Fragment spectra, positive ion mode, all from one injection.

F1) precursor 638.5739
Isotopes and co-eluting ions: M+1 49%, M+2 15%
MID, 4-15%:
109.1019 [C8H13+], 135.1124, 135.1227, 311.3065, 337.2754 [C21H37O3+], 605.5381
HIGH, 15-50%:
340.2753, 340.2953, 341.3092, 603.5513, 604.5367 [C38H70NO4+ (loss of CH6O)]
TOP, >50%:
339.2805, 339.3012 [C25H39+], 603.5266
Assignment: Ion formula probably C39H76NO5+. (p = 0.75). tR 332 s. Energy setting: 20.

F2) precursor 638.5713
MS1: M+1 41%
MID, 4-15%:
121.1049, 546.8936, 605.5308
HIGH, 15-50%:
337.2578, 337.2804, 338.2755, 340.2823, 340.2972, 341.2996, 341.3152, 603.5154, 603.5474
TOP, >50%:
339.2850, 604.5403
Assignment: Ion formula probably C39H76NO5+. Some main peaks are unassigned, so the spectrum may be mixed. tR 334 s. Energy setting: 20.

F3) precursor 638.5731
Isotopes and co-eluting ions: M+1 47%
MID, 4-15%:
121.0971, 135.1156 [C10H15+], 311.2874, 342.3015 [C20H40NO3+], 343.2935
HIGH, 15-50%:
337.2699, 339.2801, 341.3053 [C21H41O3+], 342.3115, 603.5205, 604.5151, 604.5475
TOP, >50%:
339.2959, 603.5394 [C39H71O4+ (loss of H2O + NH3)]
Assignment: Ion formula probably C39H76NO5+. Class: Glycerolipids. (p = 0.86). tR 335 s. Energy setting: 20.

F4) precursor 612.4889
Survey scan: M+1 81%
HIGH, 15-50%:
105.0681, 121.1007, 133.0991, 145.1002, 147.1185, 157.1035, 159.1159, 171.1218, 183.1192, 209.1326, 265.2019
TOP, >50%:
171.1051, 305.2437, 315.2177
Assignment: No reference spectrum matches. No confident formula. tR 335 s. Energy setting: 20.

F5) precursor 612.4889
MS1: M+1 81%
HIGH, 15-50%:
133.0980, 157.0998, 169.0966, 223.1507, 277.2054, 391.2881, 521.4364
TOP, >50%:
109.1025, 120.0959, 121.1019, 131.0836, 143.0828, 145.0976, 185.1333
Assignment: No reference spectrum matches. No confident formula. Small ions: 121.1019 C9H13+, 109.1025 C8H13+. tR 336 s. Energy setting: 20.

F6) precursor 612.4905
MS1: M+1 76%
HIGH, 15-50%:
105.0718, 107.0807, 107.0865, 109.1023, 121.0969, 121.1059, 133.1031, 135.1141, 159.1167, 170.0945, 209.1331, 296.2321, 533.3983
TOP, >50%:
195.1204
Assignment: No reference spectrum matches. No confident formula. Small ions: 109.1023 C8H13+, 107.0865 C8H11+. tR 337 s. Energy setting: 20.

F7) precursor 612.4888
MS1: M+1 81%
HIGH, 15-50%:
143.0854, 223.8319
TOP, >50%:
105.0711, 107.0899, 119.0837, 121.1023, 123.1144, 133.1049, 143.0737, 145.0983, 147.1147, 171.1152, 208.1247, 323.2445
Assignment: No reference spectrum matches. No confident formula. Small ions: 121.1023 C9H13+. tR 338 s. Energy setting: 20.

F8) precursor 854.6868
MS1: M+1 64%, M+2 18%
MID, 4-15%:
109.0254, 288.2804, 388.2513 [C23H34NO4+], 405.2759 [C28H37O2+]
HIGH, 15-50%:
160.1124 [C11H14N+], 161.1293, 197.1317 [C15H17+], 209.1338 [C16H17+], 333.2054 [C20H29O4+], 351.2243, 369.2361, 398.3869
TOP, >50%:
397.3685 [C25H49O3+], 397.3856 [C29H49+]
Assignment: Ion formula probably C53H92NO7+. (p = 0.58). tR 339 s. Energy setting: 20.

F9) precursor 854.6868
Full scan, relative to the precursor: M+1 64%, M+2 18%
MID, 4-15%:
147.1211, 173.1355, 191.1084 [C12H15O2+], 325.3003, 398.4009 [C25H52NO2+]
HIGH, 15-50%:
109.1017 [C8H13+], 216.1773, 395.3711 [C29H47+], 398.3833, 405.2648 [C24H37O5+], 406.2688
TOP, >50%:
369.2395 [C24H33O3+], 387.2487 [C24H35O4+], 397.3820 [C29H49+]
Assignment: [M+NH4]+ of C53H88O7; a weak lead is CCCCCCC=CCC=CCCCCCCCC(=O)OCC1OC(OC2CCC3(C)C(=CCC4C3CCC3(C)C(C(C)C=CC(C)C(C)C)CCC43)C2)C(O)C(O)C1O or something close to it. (p = 0.50). tR 339 s. Energy setting: 20.

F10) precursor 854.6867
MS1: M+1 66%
MID, 4-15%:
147.1185 [C11H15+], 159.1171 [C12H15+], 243.2190, 277.2881 [C20H37+], 299.2714 [C22H35+], 369.2419 [C24H33O3+], 388.2726 [C20H38NO6+], 395.3702 [C29H47+], 397.3524, 405.2639 [C24H37O5+]
HIGH, 15-50%:
243.1811, 387.2564, 398.3881
TOP, >50%:
397.3852 [C29H49+]
Assignment: Ion formula probably C53H92NO7+. (p = 0.88). tR 340 s. Energy setting: 20.

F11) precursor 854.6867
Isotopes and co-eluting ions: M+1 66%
MID, 4-15%:
149.1376, 189.1632 [C14H21+], 215.1803 [C16H23+], 247.2230, 293.2455 [C19H33O2+], 369.2442 [C24H33O3+], 387.2366 [C20H35O7+], 387.2633, 405.2683, 408.2530 [C26H34NO3+], 423.2859 [C28H39O3+]
HIGH, 15-50%:
259.2027 [C18H27O+], 398.3881
TOP, >50%:
397.3814 [C29H49+]
Assignment: [M+NH4]+ of C53H88O7; a weak lead is CCC=CCC=CCC=CCCCCCCCC(=O)OCC1OC(OC2CCC3(C)C(=CCC4C3CCC3(C)C(C(C)CCC(CC)C(C)C)CCC43)C2)C(O)C(O)C1O or something close to it. Class: Steroids and steroid derivatives. (p = 0.61). tR 340 s. Energy setting: 20.
Ranked candidates for C53H88O7 [M+NH4]+: CCC=CCC=CCC=CCCCCCCCC(=O)OCC1OC(OC2CCC3(C)C(=CCC4C3CCC3(C)C(C(C)CCC(CC)C(C)C)CCC43)C2)C(O)C(O)C1O (61%); something else (39%)

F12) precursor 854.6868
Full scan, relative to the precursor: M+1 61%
MID, 4-15%:
135.1073, 147.1191, 149.1256, 257.2331, 259.1360, 277.1349, 341.2594, 369.2538 [C28H33+], 387.2593, 406.2707
HIGH, 15-50%:
398.3859, 405.2635 [C24H37O5+], 838.6233
TOP, >50%:
397.3806 [C29H49+]
Assignment: [M+NH4]+ of C53H88O7; probably CCC=CCC=CCC=CCCCCCCCC(=O)OCC1OC(OC2CCC3(C)C(=CCC4C3CCC3(C)C(C(C)CCC(CC)C(C)C)CCC43)C2)C(O)C(O)C1O or a near isomer. Class: Steroids and steroid derivatives. (p = 0.75). tR 341 s. Energy setting: 20.
Ranked candidates for C53H88O7 [M+NH4]+: CCC=CCC=CCC=CCCCCCCCC(=O)OCC1OC(OC2CCC3(C)C(=CCC4C3CCC3(C)C(C(C)CCC(CC)C(C)C)CCC43)C2)C(O)C(O)C1O (14%); something else (86%)

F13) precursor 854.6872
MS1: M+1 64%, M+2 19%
MID, 4-15%:
135.1173 [C10H15+], 147.1183 [C11H15+], 161.1333 [C12H17+], 243.2145, 359.2620, 369.2385 [C24H33O3+], 395.3798, 423.2628, 423.2821, 819.6722
HIGH, 15-50%:
387.2521 [C24H35O4+], 398.3888, 405.2574 [C31H33+]
TOP, >50%:
397.3836 [C29H49+]
Assignment: C53H92NO7+; most likely C53H88O7 as [M+NH4]+. No structure assigned. (p = 0.86). tR 341 s. Energy setting: 20.
Ranked candidates for C53H88O7 [M+NH4]+: CCC=CCC=CCC=CCCCCCCCC(=O)OCC1OC(OC2CCC3(C)C(=CCC4C3CCC3(C)C(C(C)CCC(CC)C(C)C)CCC43)C2)C(O)C(O)C1O (30%); C=C(C)C(CC)CCC(C)C1CCC2C3CC=C4CC(OC5OC(COC(=O)CCCCCCCC=CCC=CCCCCC)C(O)C(O)C5O)CCC4(C)C3CCC12C (10%); C=C(C)C(C=CC(C)C1CCC2C3CC=C4CC(OC5OC(COC(=O)CCCCCCCC=CCCCCCCCC)C(O)C(O)C5O)CCC4(C)C3CCC12C)CC (4%); CCCCCCC=CCC=CCCCCCCCC(=O)OCC1OC(OC2CCC3(C)C(=CCC4C3CCC3(C)C(C(C)C=CC(C)C(C)C)CCC43)C2)C(O)C(O)C1O (4%); CC=C(CCC(C)C1CCC2C3CC=C4CC(OC5OC(COC(=O)CCCCCCCC=CCC=CCCCCC)C(O)C(O)C5O)CCC4(C)C3CCC12C)C(C)C (3%); something else (49%)

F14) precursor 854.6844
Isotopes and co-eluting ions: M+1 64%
MID, 4-15%:
109.1044, 258.2275, 275.2317, 369.2334, 369.2492
HIGH, 15-50%:
135.1200, 147.1162 [C11H15+], 149.1332 [C11H17+], 161.1315 [C12H17+], 387.2560, 405.2516
TOP, >50%:
397.3752, 397.3911, 398.3868
Assignment: Ion formula probably C53H92NO7+. (p = 0.75). tR 342 s. Energy setting: 20.

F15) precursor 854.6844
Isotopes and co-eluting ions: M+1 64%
MID, 4-15%:
123.1119, 147.1228, 149.1324 [C11H17+], 150.1279 [C10H16N+], 161.1331 [C12H17+], 303.2305 [C20H31O2+], 339.1381 [C24H19O2+], 369.2452, 395.3738, 423.2718
HIGH, 15-50%:
387.2556, 398.3858, 405.2668
TOP, >50%:
397.3812 [C29H49+]
Assignment: Ion formula probably C53H92NO7+. (p = 0.90). tR 342 s. Energy setting: 20.

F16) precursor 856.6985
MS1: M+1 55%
MID, 4-15%:
123.0536, 135.1158 [C10H15+], 151.1490 [C11H19+], 329.2567, 371.2687, 372.2722, 398.3870
HIGH, 15-50%:
131.0939, 153.1183, 389.2672 [C24H37O4+], 397.3672 [C25H49O3+], 407.2760, 409.2805
TOP, >50%:
397.3885
Assignment: Ion formula probably C53H94NO7+. (p = 0.58). tR 356 s. Energy setting: 20.

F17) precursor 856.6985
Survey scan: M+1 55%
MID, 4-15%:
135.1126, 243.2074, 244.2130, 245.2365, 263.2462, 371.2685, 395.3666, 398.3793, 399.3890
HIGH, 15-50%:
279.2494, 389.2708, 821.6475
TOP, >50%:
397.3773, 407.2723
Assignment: Ion formula probably C53H94NO7+. tR 356 s. Energy setting: 20.

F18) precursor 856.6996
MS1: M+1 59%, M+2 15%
MID, 4-15%:
161.1348, 175.1485 [C13H19+], 263.2458, 303.2383, 371.2700 [C28H35+], 389.2502, 398.3738, 398.3952 [C25H52NO2+], 407.2596 [C27H35O3+], 425.2851
HIGH, 15-50%:
294.9511, 389.2731, 407.2834
TOP, >50%:
397.3836 [C29H49+]
Assignment: [M+NH4]+ of C53H90O7; a weak lead is CCCCCCC=CCC=CCCCCCCC(=O)OCC1OC(OC2CCC3(C)C(=CCC4C3CCC3(C)C(C(C)CCC(CC)C(C)C)CCC43)C2)C(O)C(O)C1O or something close to it. (p = 0.50). tR 356 s. Energy setting: 20.
Ranked candidates for C53H90O7 [M+NH4]+: CCCCCC=CCC=CCCCCCCCC(=O)OCC1OC(OC2CCC3(C)C(=CCC4C3CCC3(C)C(C(C)CCC(CC)C(C)C)CCC43)C2)C(O)C(O)C1O (30%); CCCCCCC=CCC=CCCCCCCCC(=O)OCC1OC(OC2CCC3(C)C(=CCC4C3CCC3(C)C(C(C)CCC(C)C(C)C)CCC43)C2)C(O)C(O)C1O (5%); CCCCCCC=CCC=CCCCCCCC(=O)OCC1OC(OC2CCC3(C)C(=CCC4C3CCC3(C)C(C(C)CCC(CC)C(C)C)CCC43)C2)C(O)C(O)C1O (5%); CCCCCC=CCC=CCCCCCCCC(=O)OC1C(O)C(CO)OC(OC2CCC3(C)C(=CCC4C3CCC3(C)C(C(C)CCC(CC)C(C)C)CCC43)C2)C1O (4%); C=C(C)C(C=CC(C)C1CCC2C3CC=C4CC(OC5OC(COC(=O)CCCCCCCCCCCCCCCCC)C(O)C(O)C5O)CCC4(C)C3CCC12C)CC (3%); something else (53%)

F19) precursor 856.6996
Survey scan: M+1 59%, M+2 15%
MID, 4-15%:
135.1192, 161.1309 [C12H17+], 203.1718, 390.2819, 396.3743, 407.2549 [C27H35O3+]
HIGH, 15-50%:
147.1142, 371.2523, 389.2743, 397.3703, 398.3856, 407.2768, 425.2894 [C24H41O6+]
TOP, >50%:
397.3905
Assignment: Ion formula probably C53H94NO7+. Class: Steroids and steroid derivatives. (p = 0.75). tR 357 s. Energy setting: 20.

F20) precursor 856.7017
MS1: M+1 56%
MID, 4-15%:
135.1053, 161.1342 [C12H17+], 243.2121 [C18H27+], 287.2636, 371.2604 [C24H35O3+], 398.3705, 425.2855
HIGH, 15-50%:
261.2042 [C14H29O4+], 305.2478 [C20H33O2+], 389.2706 [C24H37O4+], 395.3634 [C29H47+], 398.3880, 407.2789 [C24H39O5+]
TOP, >50%:
397.3841 [C29H49+]
Assignment: [M+NH4]+ of C53H90O7; a weak lead is CCCCCC=CCC=CCCCCCCCC(=O)OCC1OC(OC2CCC3(C)C(=CCC4C3CCC3(C)C(C(C)CCC(CC)C(C)C)CCC43)C2)C(O)C(O)C1O or something close to it. Class: Steroids and steroid derivatives. (p = 0.56). tR 358 s. Energy setting: 20.
Ranked candidates for C53H90O7 [M+NH4]+: CCCCCC=CCC=CCCCCCCCC(=O)OCC1OC(OC2CCC3(C)C(=CCC4C3CCC3(C)C(C(C)CCC(CC)C(C)C)CCC43)C2)C(O)C(O)C1O (56%); CCCCCC=CCC=CCCCCCCCC(=O)OC1C(O)C(CO)OC(OC2CCC3(C)C(=CCC4C3CCC3(C)C(C(C)CCC(CC)C(C)C)CCC43)C2)C1O (6%); something else (38%)

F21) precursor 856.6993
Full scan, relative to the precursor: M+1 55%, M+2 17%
MID, 4-15%:
147.1138, 257.2192, 279.2324 [C18H31O2+], 305.2545, 371.2422 [C20H35O6+], 371.2693 [C28H35+], 390.2692, 391.2776, 395.3692 [C29H47+], 425.2899 [C24H41O6+]
HIGH, 15-50%:
389.2697 [C24H37O4+], 398.3900, 407.2815 [C24H39O5+]
TOP, >50%:
397.3818 [C29H49+]
Assignment: [M+NH4]+ of C53H90O7; a weak lead is CCCCCC=CCC=CCCCCCCCC(=O)OCC1OC(OC2CCC3(C)C(=CCC4C3CCC3(C)C(C(C)CCC(CC)C(C)C)CCC43)C2)C(O)C(O)C1O or something close to it. (p = 0.56). tR 358 s. Energy setting: 20.
Ranked candidates for C53H90O7 [M+NH4]+: CCCCCC=CCC=CCCCCCCCC(=O)OCC1OC(OC2CCC3(C)C(=CCC4C3CCC3(C)C(C(C)CCC(CC)C(C)C)CCC43)C2)C(O)C(O)C1O (56%); CCCCCC=CCC=CCCCCCCCC(=O)OC1C(O)C(CO)OC(OC2CCC3(C)C(=CCC4C3CCC3(C)C(C(C)CCC(CC)C(C)C)CCC43)C2)C1O (5%); something else (39%)

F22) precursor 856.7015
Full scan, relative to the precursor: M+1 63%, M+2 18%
MID, 4-15%:
123.1193, 137.0910, 189.1652 [C14H21+], 203.1412 [C14H19O+], 203.1786 [C15H23+], 395.3594, 407.2639, 407.2880, 425.3081
HIGH, 15-50%:
371.2606, 389.2638, 397.3947, 398.3837
TOP, >50%:
397.3784 [C29H49+]
Assignment: Ion formula probably C53H94NO7+. Class: Steroids and steroid derivatives. (p = 0.83). tR 359 s. Energy setting: 20.

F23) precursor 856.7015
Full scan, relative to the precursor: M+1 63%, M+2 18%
MID, 4-15%:
135.1178 [C10H15+], 147.1178 [C11H15+], 161.1303, 163.1444, 215.1758, 283.2362, 371.2539 [C24H35O3+], 389.2746, 395.3790, 398.3490, 407.2708 [C31H35+], 425.2908 [C24H41O6+]
HIGH, 15-50%:
398.3857
TOP, >50%:
397.3831 [C29H49+]
Assignment: [M+NH4]+ of C53H90O7; a weak lead is CCCCCC=CCC=CCCCCCCCC(=O)OCC1OC(OC2CCC3(C)C(=CCC4C3CCC3(C)C(C(C)CCC(CC)C(C)C)CCC43)C2)C(O)C(O)C1O or something close to it. This scan alone may not settle the call. (p = 0.52). tR 359 s. Energy setting: 20.
Ranked candidates for C53H90O7 [M+NH4]+: CCCCCC=CCC=CCCCCCCCC(=O)OCC1OC(OC2CCC3(C)C(=CCC4C3CCC3(C)C(C(C)CCC(CC)C(C)C)CCC43)C2)C(O)C(O)C1O (52%); CCCCCC=CCC=CCCCCCCCC(=O)OC1C(O)C(CO)OC(OC2CCC3(C)C(=CCC4C3CCC3(C)C(C(C)CCC(CC)C(C)C)CCC43)C2)C1O (4%); something else (44%)

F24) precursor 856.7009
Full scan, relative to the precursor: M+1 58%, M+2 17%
MID, 4-15%:
123.1202, 147.1174 [C11H15+], 201.1678, 237.1650 [C18H21+], 273.2626, 353.2446 [C24H33O2+], 389.2556 [C20H37O7+], 389.2786, 407.2800 [C24H39O5+]
HIGH, 15-50%:
161.1324 [C12H17+], 371.2389, 395.3676 [C29H47+], 398.3844
TOP, >50%:
397.3822 [C29H49+]
Assignment: [M+NH4]+ of C53H90O7; a weak lead is CCCCCCC=CCC=CCCCCCCC(=O)OCC1OC(OC2CCC3(C)C(=CCC4C3CCC3(C)C(C(C)CCC(CC)C(C)C)CCC43)C2)C(O)C(O)C1O or something close to it. (p = 0.51). tR 359 s. Energy setting: 20.
Ranked candidates for C53H90O7 [M+NH4]+: CCCCCC=CCC=CCCCCCCCC(=O)OCC1OC(OC2CCC3(C)C(=CCC4C3CCC3(C)C(C(C)CCC(CC)C(C)C)CCC43)C2)C(O)C(O)C1O (30%); Isofucosterol 3-O-[6-O-(9-Octadecenoyl)-b-glucopyranoside], CC=C(CCC(C)C1CCC2C3CC=C4CC(OC5OC(COC(=O)CCCCCCCC=CCCCCCCCC)C(O)C(O)C5O)CCC4(C)C3CCC12C)C(C)C (7%); CCCCCCC=CCC=CCCCCCCCC(=O)OCC1OC(OC2CCC3(C)C(=CCC4C3CCC3(C)C(C(C)CCC(C)C(C)C)CCC43)C2)C(O)C(O)C1O (7%); CCCCCCC=CCC=CCCCCCCC(=O)OCC1OC(OC2CCC3(C)C(=CCC4C3CCC3(C)C(C(C)CCC(CC)C(C)C)CCC43)C2)C(O)C(O)C1O (5%); C=C(C)C(C=CC(C)C1CCC2C3CC=C4CC(OC5OC(COC(=O)CCCCCCCCCCCCCCCCC)C(O)C(O)C5O)CCC4(C)C3CCC12C)CC (5%); something else (46%)

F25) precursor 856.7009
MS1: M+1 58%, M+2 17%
MID, 4-15%:
135.1200, 147.1179 [C11H15+], 149.1340 [C11H17+], 175.1444, 203.1793 [C15H23+], 289.1736, 398.4001, 428.2686 [C22H38NO7+], 822.6556 [C52H88NO6+ (loss of CH6O)]
HIGH, 15-50%:
371.2607, 397.3978, 398.3828, 407.2746
TOP, >50%:
397.3823 [C29H49+]
Assignment: C53H94NO7+; most likely C53H90O7 as [M+NH4]+. No structure assigned. (p = 0.89). tR 359 s. Energy setting: 20.
Ranked candidates for C53H90O7 [M+NH4]+: CCCCCC=CCC=CCCCCCCCC(=O)OCC1OC(OC2CCC3(C)C(=CCC4C3CCC3(C)C(C(C)CCC(CC)C(C)C)CCC43)C2)C(O)C(O)C1O (30%); CCCCCCC=CCC=CCCCCCCC(=O)OCC1OC(OC2CCC3(C)C(=CCC4C3CCC3(C)C(C(C)CCC(CC)C(C)C)CCC43)C2)C(O)C(O)C1O (4%); CCCCCCC=CCC=CCCCCCCCC(=O)OCC1OC(OC2CCC3(C)C(=CCC4C3CCC3(C)C(C(C)CCC(C)C(C)C)CCC43)C2)C(O)C(O)C1O (4%); CCCCCCCCCC=CCCCCCCCC(=O)OCC1OC(OC2CCC3(C)C(=CCC4C3CCC3(C)C(C(C)C=CC(C)C(C)C)CCC43)C2)C(O)C(O)C1O (4%); CCCCCC=CCC=CCCCCCCCC(=O)OC1C(O)C(CO)OC(OC2CCC3(C)C(=CCC4C3CCC3(C)C(C(C)CCC(CC)C(C)C)CCC43)C2)C1O (4%); something else (54%)

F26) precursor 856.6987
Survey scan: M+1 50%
MID, 4-15%:
163.1475 [C12H19+], 174.1291 [C12H16N+], 175.1481 [C13H19+], 189.1652 [C14H21+], 289.2091, 371.2614, 389.2780, 392.2909, 398.3671 [C24H48NO3+], 398.3866, 407.2737 [C31H35+], 408.2766 [C23H38NO5+]
HIGH, 15-50%:
147.1203
TOP, >50%:
397.3838 [C29H49+]
Assignment: [M+NH4]+ of C53H90O7; probably CCCCCC=CCC=CCCCCCCCC(=O)OCC1OC(OC2CCC3(C)C(=CCC4C3CCC3(C)C(C(C)CCC(CC)C(C)C)CCC43)C2)C(O)C(O)C1O or a near isomer. (p = 0.82). tR 360 s. Energy setting: 20.
Ranked candidates for C53H90O7 [M+NH4]+: CCCCCC=CCC=CCCCCCCCC(=O)OCC1OC(OC2CCC3(C)C(=CCC4C3CCC3(C)C(C(C)CCC(CC)C(C)C)CCC43)C2)C(O)C(O)C1O (22%); CCCCCCC=CCC=CCCCCCCCC(=O)OCC1OC(OC2CCC3(C)C(=CCC4C3CCC3(C)C(C(C)CCC(C)C(C)C)CCC43)C2)C(O)C(O)C1O (4%); CCCCCCC=CCC=CCCCCCCC(=O)OCC1OC(OC2CCC3(C)C(=CCC4C3CCC3(C)C(C(C)CCC(CC)C(C)C)CCC43)C2)C(O)C(O)C1O (3%); Isofucosterol 3-O-[6-O-(9-Octadecenoyl)-b-glucopyranoside], CC=C(CCC(C)C1CCC2C3CC=C4CC(OC5OC(COC(=O)CCCCCCCC=CCCCCCCCC)C(O)C(O)C5O)CCC4(C)C3CCC12C)C(C)C (3%); something else (68%)

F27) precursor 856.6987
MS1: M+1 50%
MID, 4-15%:
135.1183 [C10H15+], 147.1190, 161.1370, 203.1697, 229.1962 [C17H25+], 371.2543 [C24H35O3+], 389.2605, 395.3686 [C29H47+], 407.2739 [C31H35+], 425.2923 [C24H41O6+]
HIGH, 15-50%:
149.1291, 398.3870, 427.2837 [C27H39O4+]
TOP, >50%:
397.3828 [C29H49+]
Assignment: [M+NH4]+ of C53H90O7; probably CCCCCC=CCC=CCCCCCCCC(=O)OCC1OC(OC2CCC3(C)C(=CCC4C3CCC3(C)C(C(C)CCC(CC)C(C)C)CCC43)C2)C(O)C(O)C1O or a near isomer. (p = 0.78). tR 360 s. Energy setting: 20.
Ranked candidates for C53H90O7 [M+NH4]+: CCCCCC=CCC=CCCCCCCCC(=O)OCC1OC(OC2CCC3(C)C(=CCC4C3CCC3(C)C(C(C)CCC(CC)C(C)C)CCC43)C2)C(O)C(O)C1O (35%); Isofucosterol 3-O-[6-O-(9-Octadecenoyl)-b-glucopyranoside], CC=C(CCC(C)C1CCC2C3CC=C4CC(OC5OC(COC(=O)CCCCCCCC=CCCCCCCCC)C(O)C(O)C5O)CCC4(C)C3CCC12C)C(C)C (3%); CCCCCCC=CCC=CCCCCCCC(=O)OCC1OC(OC2CCC3(C)C(=CCC4C3CCC3(C)C(C(C)CCC(CC)C(C)C)CCC43)C2)C(O)C(O)C1O (3%); C=C(C)C(CC)CCC(C)C1CCC2C3CC=C4CC(OC5OC(COC(=O)CCCCCCCC=CCCCCCCCC)C(O)C(O)C5O)CCC4(C)C3CCC12C (3%); something else (56%)

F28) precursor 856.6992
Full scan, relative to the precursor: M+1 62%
MID, 4-15%:
161.1368, 267.1793 [C12H27O6+], 343.2937, 371.2642, 389.2472 [C27H33O2+], 409.2896 [C31H37+]
HIGH, 15-50%:
109.1019 [C8H13+], 257.2277 [C19H29+], 315.3058 [C23H39+], 395.3794, 397.4054 [C26H53O2+], 398.3877, 407.2767
TOP, >50%:
397.3825 [C29H49+]
Assignment: [M+NH4]+ of C53H90O7; probably CCCCCC=CCC=CCCCCCCCC(=O)OCC1OC(OC2CCC3(C)C(=CCC4C3CCC3(C)C(C(C)CCC(CC)C(C)C)CCC43)C2)C(O)C(O)C1O or a near isomer. (p = 0.75). tR 360 s. Energy setting: 20.
Ranked candidates for C53H90O7 [M+NH4]+: CCCCCC=CCC=CCCCCCCCC(=O)OCC1OC(OC2CCC3(C)C(=CCC4C3CCC3(C)C(C(C)CCC(CC)C(C)C)CCC43)C2)C(O)C(O)C1O (32%); CCCCCCC=CCC=CCCCCCCCC(=O)OCC1OC(OC2CCC3(C)C(=CCC4C3CCC3(C)C(C(C)CCC(C)C(C)C)CCC43)C2)C(O)C(O)C1O (10%); CCCCCCC=CCC=CCCCCCCC(=O)OCC1OC(OC2CCC3(C)C(=CCC4C3CCC3(C)C(C(C)CCC(CC)C(C)C)CCC43)C2)C(O)C(O)C1O (7%); CCCCCCCCCC=CCCCCCCCC(=O)OCC1OC(OC2CCC3(C)C(=CCC4C3CCC3(C)C(C(C)C=CC(C)C(C)C)CCC43)C2)C(O)C(O)C1O (4%); something else (47%)

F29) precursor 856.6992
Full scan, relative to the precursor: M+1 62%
MID, 4-15%:
109.1066, 135.1188, 139.1165, 147.1167 [C11H15+], 149.1349, 161.1309 [C12H17+], 229.1982, 303.2318 [C20H31O2+], 347.2570 [C22H35O3+], 389.2693 [C24H37O4+], 402.7381
HIGH, 15-50%:
391.2704 [C20H39O7+], 398.3855
TOP, >50%:
397.3829 [C29H49+]
Assignment: C53H94NO7+; most likely C53H90O7 as [M+NH4]+. No structure assigned. Class: Steroids and steroid derivatives. (p = 0.83). tR 361 s. Energy setting: 20.
Ranked candidates for C53H90O7 [M+NH4]+: CCCCCC=CCC=CCCCCCCCC(=O)OCC1OC(OC2CCC3(C)C(=CCC4C3CCC3(C)C(C(C)CCC(CC)C(C)C)CCC43)C2)C(O)C(O)C1O (30%); CCCCCCC=CCC=CCCCCCCCC(=O)OCC1OC(OC2CCC3(C)C(=CCC4C3CCC3(C)C(C(C)CCC(C)C(C)C)CCC43)C2)C(O)C(O)C1O (5%); Isofucosterol 3-O-[6-O-(9-Octadecenoyl)-b-glucopyranoside], CC=C(CCC(C)C1CCC2C3CC=C4CC(OC5OC(COC(=O)CCCCCCCC=CCCCCCCCC)C(O)C(O)C5O)CCC4(C)C3CCC12C)C(C)C (4%); CCCCCCCCCC=CCCCCCCCC(=O)OCC1OC(OC2CCC3(C)C(=CCC4C3CCC3(C)C(C(C)C=CC(C)C(C)C)CCC43)C2)C(O)C(O)C1O (4%); CCCCCCC=CCC=CCCCCCCC(=O)OCC1OC(OC2CCC3(C)C(=CCC4C3CCC3(C)C(C(C)CCC(CC)C(C)C)CCC43)C2)C(O)C(O)C1O (4%); something else (53%)

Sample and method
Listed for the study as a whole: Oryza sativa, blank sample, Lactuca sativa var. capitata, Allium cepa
Mass spectrometer: Waters Xevo G2 Q-Tof
Run details: organism: Citrullus lanatus subsp. Vulgaris; tissue: fruit storage parenchyma(fruit flesh)
Study: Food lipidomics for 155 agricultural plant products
